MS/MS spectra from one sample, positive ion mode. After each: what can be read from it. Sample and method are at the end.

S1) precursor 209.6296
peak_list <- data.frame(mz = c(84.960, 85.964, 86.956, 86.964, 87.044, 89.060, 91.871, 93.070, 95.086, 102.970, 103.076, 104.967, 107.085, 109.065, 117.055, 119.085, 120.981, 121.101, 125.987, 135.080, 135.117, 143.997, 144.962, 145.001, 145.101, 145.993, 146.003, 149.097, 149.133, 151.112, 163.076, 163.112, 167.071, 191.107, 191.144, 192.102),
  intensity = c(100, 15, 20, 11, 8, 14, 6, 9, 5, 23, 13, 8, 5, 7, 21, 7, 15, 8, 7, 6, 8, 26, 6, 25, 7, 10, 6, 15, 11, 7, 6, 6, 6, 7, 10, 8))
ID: Unknown. Elutes at 238 s.

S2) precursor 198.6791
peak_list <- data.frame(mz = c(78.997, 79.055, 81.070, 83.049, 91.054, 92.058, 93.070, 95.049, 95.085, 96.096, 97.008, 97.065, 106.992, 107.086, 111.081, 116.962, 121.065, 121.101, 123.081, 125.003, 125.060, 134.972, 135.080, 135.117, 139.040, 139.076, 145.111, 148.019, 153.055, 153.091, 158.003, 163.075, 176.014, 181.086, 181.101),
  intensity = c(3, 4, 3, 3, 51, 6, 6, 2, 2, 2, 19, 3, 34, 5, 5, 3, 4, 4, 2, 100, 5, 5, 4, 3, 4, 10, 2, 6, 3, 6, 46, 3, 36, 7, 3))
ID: Unknown. Elutes at 295 s.

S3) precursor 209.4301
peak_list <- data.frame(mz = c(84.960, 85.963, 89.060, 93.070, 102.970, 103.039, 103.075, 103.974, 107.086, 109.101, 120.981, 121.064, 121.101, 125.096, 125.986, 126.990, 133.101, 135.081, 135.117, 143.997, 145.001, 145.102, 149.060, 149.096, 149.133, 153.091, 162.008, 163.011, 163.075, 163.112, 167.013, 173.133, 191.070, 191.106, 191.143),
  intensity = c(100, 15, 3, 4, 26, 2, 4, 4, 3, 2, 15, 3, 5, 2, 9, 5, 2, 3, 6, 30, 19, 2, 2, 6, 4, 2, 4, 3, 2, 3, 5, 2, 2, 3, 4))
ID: Not annotated. Elutes at 454 s.

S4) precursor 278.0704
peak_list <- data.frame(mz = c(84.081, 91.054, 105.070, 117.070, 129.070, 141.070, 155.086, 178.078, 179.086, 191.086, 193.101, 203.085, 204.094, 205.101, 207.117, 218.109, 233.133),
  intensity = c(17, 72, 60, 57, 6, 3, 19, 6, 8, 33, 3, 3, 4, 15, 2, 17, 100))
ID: Low-mass fragments fit 117.070 C9H9+, 105.070 C8H9+, 91.054 C7H7+. Elutes at 456 s.

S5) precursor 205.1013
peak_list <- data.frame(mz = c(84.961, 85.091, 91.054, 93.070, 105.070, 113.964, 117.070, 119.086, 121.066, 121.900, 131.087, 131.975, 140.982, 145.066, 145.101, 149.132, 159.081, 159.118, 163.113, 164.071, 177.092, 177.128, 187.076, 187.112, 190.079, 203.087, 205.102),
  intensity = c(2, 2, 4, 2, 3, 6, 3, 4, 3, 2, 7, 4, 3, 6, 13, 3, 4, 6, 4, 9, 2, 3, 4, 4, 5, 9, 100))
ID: Best ion formula, uncertain: C16H13+. Elutes at 456 s.

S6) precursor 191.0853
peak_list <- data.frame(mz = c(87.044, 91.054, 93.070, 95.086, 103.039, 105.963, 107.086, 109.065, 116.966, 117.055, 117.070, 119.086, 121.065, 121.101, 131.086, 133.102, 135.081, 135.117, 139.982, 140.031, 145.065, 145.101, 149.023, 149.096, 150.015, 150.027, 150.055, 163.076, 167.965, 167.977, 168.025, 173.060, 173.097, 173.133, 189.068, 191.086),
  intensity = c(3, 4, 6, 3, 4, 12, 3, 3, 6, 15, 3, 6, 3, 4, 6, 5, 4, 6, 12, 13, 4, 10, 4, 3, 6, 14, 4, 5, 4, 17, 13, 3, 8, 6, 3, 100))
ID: Composition C15H11+; not identified further. May be an in-source fragment. Elutes at 459 s.

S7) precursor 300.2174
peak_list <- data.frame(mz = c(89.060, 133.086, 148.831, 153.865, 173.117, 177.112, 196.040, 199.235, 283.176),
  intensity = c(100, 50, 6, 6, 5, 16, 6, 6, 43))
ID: Best ion formula, uncertain: C16H30NO4+. This scan alone may not settle the call. (p = 0.84). Elutes at 506 s.

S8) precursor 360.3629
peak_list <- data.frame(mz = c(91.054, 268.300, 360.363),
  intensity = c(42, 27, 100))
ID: Cetalkonium, CCCCCCCCCCCCCCCC[N+](C)(C)Cc1ccccc1 or a close isomer (C25H46N, [M]+). Class: Benzene and substituted derivatives. (p = 0.97). Elutes at 566 s.
Possible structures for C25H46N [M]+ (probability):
  Cetalkonium, CCCCCCCCCCCCCCCC[N+](C)(C)Cc1ccccc1 (97%)
  not listed (3%)

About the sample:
Mass spectrometer: Q Exactive
Run type: pooled QC
Study: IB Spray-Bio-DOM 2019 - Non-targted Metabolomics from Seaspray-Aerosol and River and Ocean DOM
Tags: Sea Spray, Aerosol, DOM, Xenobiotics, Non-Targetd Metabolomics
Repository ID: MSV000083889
